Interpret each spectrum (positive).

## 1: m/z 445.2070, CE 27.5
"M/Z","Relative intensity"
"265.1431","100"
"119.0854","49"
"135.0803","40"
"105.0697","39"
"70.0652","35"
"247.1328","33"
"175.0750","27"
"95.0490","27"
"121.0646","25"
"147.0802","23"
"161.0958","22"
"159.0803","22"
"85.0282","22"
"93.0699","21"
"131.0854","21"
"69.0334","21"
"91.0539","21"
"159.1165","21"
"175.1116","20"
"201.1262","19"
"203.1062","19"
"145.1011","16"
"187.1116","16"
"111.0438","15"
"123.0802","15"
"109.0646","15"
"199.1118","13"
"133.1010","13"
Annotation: Neutral losses: C6H12O6 to 265.1431. Small ions: 159.1165 C12H15+, 145.1011 C11H13+, 135.0803 C9H11O+, 133.1010 C10H13+, 131.0854 C10H11+, 123.0802 C8H11O+, 121.0646 C8H9O+, 119.0854 C9H11+, 111.0438 C6H7O2+, 109.0646 C7H9O+, 105.0697 C8H9+, 95.0490 C6H7O+, 93.0699 C7H9+, 91.0539 C7H7+, 85.0282 C4H5O2+, 70.0652 C4H8N+, 69.0334 C4H5O+.

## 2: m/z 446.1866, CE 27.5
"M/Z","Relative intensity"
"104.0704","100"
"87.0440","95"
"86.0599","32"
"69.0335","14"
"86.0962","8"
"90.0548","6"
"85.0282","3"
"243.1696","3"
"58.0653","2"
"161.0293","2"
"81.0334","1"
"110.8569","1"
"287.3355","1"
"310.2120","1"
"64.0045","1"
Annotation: Tentative formulas, best first: C16H32NO13+ (score 0.54, explains 83%); C29H24N3O2+ (score 0.38, explains 83%). Assuming C16H32NO13+: fragment formulas: 87.0440 C4H7O2+, 69.0335 C4H5O+.

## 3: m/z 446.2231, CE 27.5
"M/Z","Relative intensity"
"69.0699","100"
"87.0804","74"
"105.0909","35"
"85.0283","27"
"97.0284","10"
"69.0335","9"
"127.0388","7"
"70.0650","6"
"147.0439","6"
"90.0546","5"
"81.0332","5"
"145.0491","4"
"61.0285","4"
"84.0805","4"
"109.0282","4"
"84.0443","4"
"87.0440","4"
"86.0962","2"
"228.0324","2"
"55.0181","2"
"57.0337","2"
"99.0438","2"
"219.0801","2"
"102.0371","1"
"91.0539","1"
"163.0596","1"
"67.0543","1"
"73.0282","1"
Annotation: Ion formula probably C17H36NO12+. (p = 0.63).
Peak formulas, by exact mass: 147.0439 C9H7O2+ | 145.0491 C6H9O4+ | 127.0388 C6H7O3+ | 109.0282 C6H5O2+ | 105.0909 C5H13O2+ | 97.0284 C5H5O2+ | 87.0804 C5H11O+ | 85.0283 C4H5O2+ | 81.0332 C5H5O+ | 69.0699 C5H9+ | 69.0335 C4H5O+ | 61.0285 C2H5O2+
Possible structures for C17H32O12 [M+NH4]+ (probability): CCC(O)CCOC1OC(CO)C(OC2OC(CO)C(O)C(O)C2O)C(O)C1O: 0.20 | CC(C)(CCO)OC1OC(CO)C(OC2OC(CO)C(O)C(O)C2O)C(O)C1O: 0.10 | CC(CCOC1OC(CO)C(O)C(O)C1O)COC1OC(CO)C(O)C(O)C1O: 0.07 | CCCOCCOC1OC(CO)C(O)C(O)C1OC1OC(CO)C(O)C(O)C1O: 0.06 | CC(O)CC(C)OC1OC(COC2OC(CO)C(O)C(O)C2O)C(O)C(O)C1O: 0.04 | other: 0.53

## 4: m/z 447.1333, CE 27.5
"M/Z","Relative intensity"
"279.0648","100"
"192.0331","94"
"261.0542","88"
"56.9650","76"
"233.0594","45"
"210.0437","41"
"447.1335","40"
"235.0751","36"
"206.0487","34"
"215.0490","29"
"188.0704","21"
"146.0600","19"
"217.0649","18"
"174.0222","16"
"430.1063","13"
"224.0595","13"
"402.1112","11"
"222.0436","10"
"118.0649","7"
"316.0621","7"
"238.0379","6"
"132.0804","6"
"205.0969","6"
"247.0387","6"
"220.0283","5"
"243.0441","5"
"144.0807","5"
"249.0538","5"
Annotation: Neutral losses: NH3 to 430.1063, CH3NO to 402.1112. Tentative formulas, best first: C20H23N4O6S+ (score 0.73, explains 88%). Top candidate: [M+H]+ of C20H22N4O6S. Assuming C20H23N4O6S+: fragments: 430.1063 C20H20N3O6S+, 402.1112 C19H20N3O5S+, 238.0379 C7H12NO6S+, 222.0436 C7H12NO5S+, 217.0649 C16H9O+, 210.0437 C6H12NO5S+, 206.0487 C7H12NO4S+, 205.0969 C11H13N2O2+, 192.0331 C6H10NO4S+, 188.0704 C11H10NO2+, 174.0222 C6H8NO3S+, 146.0600 C9H8NO+, 144.0807 C10H10N+, 132.0804 C9H10N+, 118.0649 C8H8N+.

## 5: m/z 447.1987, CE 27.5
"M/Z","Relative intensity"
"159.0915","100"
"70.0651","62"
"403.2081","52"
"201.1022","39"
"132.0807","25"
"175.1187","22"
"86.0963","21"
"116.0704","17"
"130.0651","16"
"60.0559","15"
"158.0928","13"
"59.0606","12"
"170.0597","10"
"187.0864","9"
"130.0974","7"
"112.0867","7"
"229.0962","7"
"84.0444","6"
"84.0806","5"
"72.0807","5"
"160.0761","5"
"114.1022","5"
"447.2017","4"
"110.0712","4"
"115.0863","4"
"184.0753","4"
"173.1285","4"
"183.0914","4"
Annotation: Neutral losses: CO2 to 403.2081. Small ions: 159.0915 C10H11N2+, 132.0807 C9H10N+, 130.0974 C5H12N3O+, 130.0651 C9H8N+, 116.0704 C5H10NO2+, 112.0867 C5H10N3+, 86.0963 C5H12N+, 84.0806 C5H10N+, 84.0444 C4H6NO+, 72.0807 C4H10N+, 70.0651 C4H8N+, 59.0606 C2H7N2+. Tentative formulas, best first: C20H27N6O6+ (score 0.33, explains 100%).

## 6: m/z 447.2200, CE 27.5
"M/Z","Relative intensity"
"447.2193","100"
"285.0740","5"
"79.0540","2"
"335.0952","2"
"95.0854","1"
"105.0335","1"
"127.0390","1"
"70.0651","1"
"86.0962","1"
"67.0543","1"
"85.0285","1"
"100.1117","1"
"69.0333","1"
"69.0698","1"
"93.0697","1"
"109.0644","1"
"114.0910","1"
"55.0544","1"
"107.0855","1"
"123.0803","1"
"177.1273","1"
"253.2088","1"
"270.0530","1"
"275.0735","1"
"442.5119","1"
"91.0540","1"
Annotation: Small ions: 127.0390 C6H7O3+, 123.0803 C8H11O+, 114.0910 C6H12NO+, 109.0644 C7H9O+, 107.0855 C8H11+, 100.1117 C6H14N+, 95.0854 C7H11+, 93.0697 C7H9+, 91.0540 C7H7+, 86.0962 C5H12N+, 85.0285 C4H5O2+, 79.0540 C6H7+, 70.0651 C4H8N+, 69.0698 C5H9+, 69.0333 C4H5O+, 67.0543 C5H7+, 55.0544 C4H7+.

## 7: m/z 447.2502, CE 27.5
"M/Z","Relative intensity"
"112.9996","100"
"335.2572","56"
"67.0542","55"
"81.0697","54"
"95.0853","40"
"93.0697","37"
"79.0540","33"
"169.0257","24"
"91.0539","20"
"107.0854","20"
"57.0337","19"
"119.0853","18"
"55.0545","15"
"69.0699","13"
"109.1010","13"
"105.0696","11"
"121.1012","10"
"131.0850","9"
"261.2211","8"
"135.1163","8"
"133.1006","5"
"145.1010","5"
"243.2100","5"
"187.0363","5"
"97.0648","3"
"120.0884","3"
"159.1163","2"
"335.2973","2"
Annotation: Ion formula probably C22H40O7P+. (p = 0.54).
Peak formulas, by exact mass: 335.2572 C21H35O3+ | 261.2211 C18H29O+ | 243.2100 C18H27+ | 187.0363 C4H12O6P+ | 169.0257 C4H10O5P+ | 145.1010 C11H13+ | 135.1163 C10H15+ | 133.1006 C10H13+ | 131.0850 C10H11+ | 121.1012 C9H13+ | 119.0853 C9H11+ | 112.9996 CH6O4P+ | 109.1010 C8H13+ | 107.0854 C8H11+ | 105.0696 C8H9+ | 95.0853 C7H11+ | 93.0697 C7H9+ | 91.0539 C7H7+ | 81.0697 C6H9+ | 79.0540 C6H7+ | 69.0699 C5H9+ | 67.0542 C5H7+ | 57.0337 C3H5O+ | 55.0545 C4H7+
Possible structures for C22H39O7P [M+H]+ (probability): CCC=CCC=CCC=CCCCCCCCC(=O)OCC(O)COP(=O)(O)OC (in silico): 0.17 | other: 0.83

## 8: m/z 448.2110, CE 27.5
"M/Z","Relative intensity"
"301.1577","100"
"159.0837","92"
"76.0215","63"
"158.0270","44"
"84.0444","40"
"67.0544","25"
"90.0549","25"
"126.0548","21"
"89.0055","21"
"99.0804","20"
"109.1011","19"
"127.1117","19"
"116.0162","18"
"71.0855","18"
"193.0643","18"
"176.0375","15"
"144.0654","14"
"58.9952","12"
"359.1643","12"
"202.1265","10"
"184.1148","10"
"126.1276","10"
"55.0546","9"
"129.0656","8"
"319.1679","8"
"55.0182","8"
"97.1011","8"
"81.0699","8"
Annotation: Tentative formulas, best first: C19H34N3O7S+ (score 0.55, explains 100%). Top candidate: [M+H]+ of C19H33N3O7S. Assuming C19H34N3O7S+: main product ions: 359.1643 C16H27N2O5S+, 319.1679 C14H27N2O4S+, 301.1577 C14H25N2O3S+, 202.1265 C10H20NOS+, 184.1148 C10H18NS+, 176.0375 C6H10NO3S+, 159.0837 C8H15OS+, 158.0270 C6H8NO2S+, 144.0654 C6H10NO3+, 129.0656 C5H9N2O2+, 127.1117 C8H15O+, 126.1276 C8H16N+, 126.0548 C6H8NO2+, 116.0162 C4H6NOS+, 109.1011 C8H13+, 99.0804 C6H11O+, 97.1011 C7H13+, 90.0549 C3H8NO2+, 89.0055 C3H5OS+, 84.0444 C4H6NO+, 81.0699 C6H9+, 76.0215 C2H6NS+, 71.0855 C5H11+, 67.0544 C5H7+, 58.9952 C2H3S+, 55.0546 C4H7+, 55.0182 C3H3O+.

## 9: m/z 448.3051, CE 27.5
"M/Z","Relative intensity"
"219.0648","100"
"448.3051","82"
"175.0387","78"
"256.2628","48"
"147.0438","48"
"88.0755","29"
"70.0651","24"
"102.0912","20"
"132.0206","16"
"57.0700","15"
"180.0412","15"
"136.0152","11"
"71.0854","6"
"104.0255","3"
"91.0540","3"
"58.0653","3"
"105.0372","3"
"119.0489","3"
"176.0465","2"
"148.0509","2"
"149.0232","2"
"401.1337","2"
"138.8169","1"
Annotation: Ion formula probably C26H42NO5+. (p = 0.51).
Peak formulas, by exact mass: 448.3051 C26H42NO5+ precursor | 256.2628 C16H34NO+ | 219.0648 C12H11O4+ | 180.0412 C9H8O4+• | 175.0387 C10H7O3+ | 147.0438 C9H7O2+ | 136.0152 C7H4O3+• | 102.0912 C5H12NO+ | 88.0755 C4H10NO+ | 71.0854 C5H11+ | 70.0651 C4H8N+ | 57.0700 C4H9+

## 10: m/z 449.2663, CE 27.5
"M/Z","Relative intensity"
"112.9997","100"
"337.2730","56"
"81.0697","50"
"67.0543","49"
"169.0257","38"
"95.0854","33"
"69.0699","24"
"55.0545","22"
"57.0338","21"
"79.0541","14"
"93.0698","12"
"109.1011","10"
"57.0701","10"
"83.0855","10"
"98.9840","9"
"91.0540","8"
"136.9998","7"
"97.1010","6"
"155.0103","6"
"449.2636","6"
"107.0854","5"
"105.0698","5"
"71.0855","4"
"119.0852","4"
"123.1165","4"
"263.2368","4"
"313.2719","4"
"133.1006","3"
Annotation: Likely formula C22H41O7P ([M+H]+, ion C22H42O7P+). (p = 0.89).
Peak formulas, by exact mass: 449.2636 C22H42O7P+ precursor | 337.2730 C21H37O3+ | 169.0257 C4H10O5P+ | 155.0103 C3H8O5P+ | 136.9998 C3H6O4P+ | 112.9997 CH6O4P+ | 109.1011 C8H13+ | 107.0854 C8H11+ | 105.0698 C8H9+ | 98.9840 H4O4P+ | 97.1010 C7H13+ | 95.0854 C7H11+ | 93.0698 C7H9+ | 91.0540 C7H7+ | 83.0855 C6H11+ | 81.0697 C6H9+ | 79.0541 C6H7+ | 71.0855 C5H11+ | 69.0699 C5H9+ | 67.0543 C5H7+ | 57.0701 C4H9+ | 57.0338 C3H5O+ | 55.0545 C4H7+
Possible structures for C22H41O7P [M+H]+ (probability): CCCCCC=CCC=CCCCCCCCC(=O)OCC(O)COP(=O)(O)OC: 0.50 | CCCCCC=CCC=CCCCCCCCC(=O)OC(CO)COP(=O)(O)OC (in silico): 0.04 | other: 0.46

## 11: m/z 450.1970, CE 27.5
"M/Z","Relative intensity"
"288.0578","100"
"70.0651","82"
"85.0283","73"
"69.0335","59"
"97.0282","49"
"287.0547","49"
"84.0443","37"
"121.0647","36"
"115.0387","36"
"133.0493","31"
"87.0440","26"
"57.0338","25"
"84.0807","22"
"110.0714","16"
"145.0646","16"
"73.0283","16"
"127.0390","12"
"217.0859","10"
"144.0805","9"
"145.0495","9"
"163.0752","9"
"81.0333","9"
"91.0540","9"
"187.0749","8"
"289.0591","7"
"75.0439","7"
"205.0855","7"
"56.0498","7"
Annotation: Ion formula C19H32NO11+; adduct and structure open. (p = 1.00).
Peak formulas, by exact mass: 217.0859 C13H13O3+ | 205.0855 C12H13O3+ | 187.0749 C12H11O2+ | 163.0752 C10H11O2+ | 145.0646 C10H9O+ | 145.0495 C6H9O4+ | 133.0493 C5H9O4+ | 127.0390 C6H7O3+ | 121.0647 C8H9O+ | 115.0387 C5H7O3+ | 97.0282 C5H5O2+ | 91.0540 C7H7+ | 87.0440 C4H7O2+ | 85.0283 C4H5O2+ | 81.0333 C5H5O+ | 75.0439 C3H7O2+ | 73.0283 C3H5O2+ | 69.0335 C4H5O+ | 57.0338 C3H5O+

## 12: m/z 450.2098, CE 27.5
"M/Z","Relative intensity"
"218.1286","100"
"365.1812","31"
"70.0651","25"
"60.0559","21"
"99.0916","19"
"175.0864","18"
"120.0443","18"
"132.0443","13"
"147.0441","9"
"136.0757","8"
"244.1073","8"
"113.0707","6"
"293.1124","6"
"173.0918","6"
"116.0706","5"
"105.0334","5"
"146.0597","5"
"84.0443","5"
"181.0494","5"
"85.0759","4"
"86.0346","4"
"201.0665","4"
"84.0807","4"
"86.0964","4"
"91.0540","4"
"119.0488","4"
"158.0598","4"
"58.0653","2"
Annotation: Small ions: 173.0918 C7H13N2O3+, 136.0757 C8H10NO+, 116.0706 C5H10NO2+, 113.0707 C5H9N2O+, 99.0916 C5H11N2+, 70.0651 C4H8N+.

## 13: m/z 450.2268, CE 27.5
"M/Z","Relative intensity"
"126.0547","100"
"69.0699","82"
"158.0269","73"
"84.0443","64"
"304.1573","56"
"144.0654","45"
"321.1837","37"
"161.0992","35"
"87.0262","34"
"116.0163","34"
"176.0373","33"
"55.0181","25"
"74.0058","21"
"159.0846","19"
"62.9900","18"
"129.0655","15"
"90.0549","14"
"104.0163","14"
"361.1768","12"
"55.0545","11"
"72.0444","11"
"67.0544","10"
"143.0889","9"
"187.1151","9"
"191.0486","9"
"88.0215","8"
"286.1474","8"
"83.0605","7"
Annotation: Likely formula C19H35N3O7S ([M+H]+, ion C19H36N3O7S+). (p = 0.75).
Peak formulas, by exact mass: 321.1837 C14H29N2O4S+ | 304.1573 C14H26NO4S+ | 286.1474 C14H24NO3S+ | 187.1151 C10H19OS+ | 176.0373 C6H10NO3S+ | 161.0992 C8H17OS+ | 159.0846 C8H15OS+ | 158.0269 C6H8NO2S+ | 144.0654 C6H10NO3+ | 143.0889 C8H15S+ | 129.0655 C5H9N2O2+ | 126.0547 C6H8NO2+ | 116.0163 C4H6NOS+ | 104.0163 C3H6NOS+ | 90.0549 C3H8NO2+ | 88.0215 C3H6NS+ | 87.0262 C4H7S+ | 84.0443 C4H6NO+ | 83.0605 C4H7N2+ | 74.0058 C2H4NS+ | 72.0444 C3H6NO+ | 69.0699 C5H9+ | 67.0544 C5H7+ | 62.9900 CH3OS+ | 55.0545 C4H7+ | 55.0181 C3H3O+

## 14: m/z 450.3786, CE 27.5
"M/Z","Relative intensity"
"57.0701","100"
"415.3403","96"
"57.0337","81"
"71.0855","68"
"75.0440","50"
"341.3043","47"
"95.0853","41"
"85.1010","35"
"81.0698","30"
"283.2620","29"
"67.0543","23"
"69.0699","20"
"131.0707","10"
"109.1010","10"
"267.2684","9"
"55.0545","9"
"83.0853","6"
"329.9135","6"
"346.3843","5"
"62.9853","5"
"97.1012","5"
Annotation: [M+NH4]+ of C24H48O6; a weak lead is 3-(2,3-Dihydroxypropoxy)-2-hydroxypropyl stearate, CCCCCCCCCCCCCCCCCC(=O)OCC(O)COCC(O)CO or something close to it. Likely class: Glycerolipids. (p = 0.53).
Peak formulas, by exact mass: 415.3403 C24H47O5+ loss of H2O + NH3 | 341.3043 C21H41O3+ | 131.0707 C6H11O3+ | 109.1010 C8H13+ | 97.1012 C7H13+ | 95.0853 C7H11+ | 85.1010 C6H13+ | 83.0853 C6H11+ | 81.0698 C6H9+ | 75.0440 C3H7O2+ | 71.0855 C5H11+ | 69.0699 C5H9+ | 67.0543 C5H7+ | 57.0701 C4H9+ | 57.0337 C3H5O+ | 55.0545 C4H7+
Possible structures for C24H48O6 [M+NH4]+ (probability): 3-(2,3-Dihydroxypropoxy)-2-hydroxypropyl stearate, CCCCCCCCCCCCCCCCCC(=O)OCC(O)COCC(O)CO: 0.53 | CCCCCCCCCCCCCCCCCC(=O)OC(CO)COCC(O)CO: 0.09 | CC(C)CCCCCCCCCCCCCCC(=O)OCC(O)COCC(O)CO: 0.05 | [2-(2,3-dihydroxypropoxy)-3-hydroxypropyl] octadecanoate, CCCCCCCCCCCCCCCCCC(=O)OCC(CO)OCC(O)CO: 0.03 | other: 0.30

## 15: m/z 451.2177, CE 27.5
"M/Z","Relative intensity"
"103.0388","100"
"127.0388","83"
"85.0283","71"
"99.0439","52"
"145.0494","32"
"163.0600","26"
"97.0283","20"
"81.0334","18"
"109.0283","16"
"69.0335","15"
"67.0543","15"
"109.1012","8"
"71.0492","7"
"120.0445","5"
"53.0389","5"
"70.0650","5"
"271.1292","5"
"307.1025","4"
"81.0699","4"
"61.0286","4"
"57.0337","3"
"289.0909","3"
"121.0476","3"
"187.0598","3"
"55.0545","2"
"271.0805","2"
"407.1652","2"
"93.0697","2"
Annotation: Likely formula C20H34O11 ([M+H]+, ion C20H35O11+). (p = 0.82).
Peak formulas, by exact mass: 163.0600 C6H11O5+ | 145.0494 C6H9O4+ | 127.0388 C6H7O3+ | 109.1012 C8H13+ | 109.0283 C6H5O2+ | 103.0388 C4H7O3+ | 99.0439 C5H7O2+ | 97.0283 C5H5O2+ | 85.0283 C4H5O2+ | 81.0334 C5H5O+ | 71.0492 C4H7O+ | 69.0335 C4H5O+ | 67.0543 C5H7+ | 53.0389 C4H5+

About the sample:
Source given for the study: Glycine max
Acquired on: Q Exactive
Study: Reference metabolome of Glycine max, several tissues, redundant spectra removed
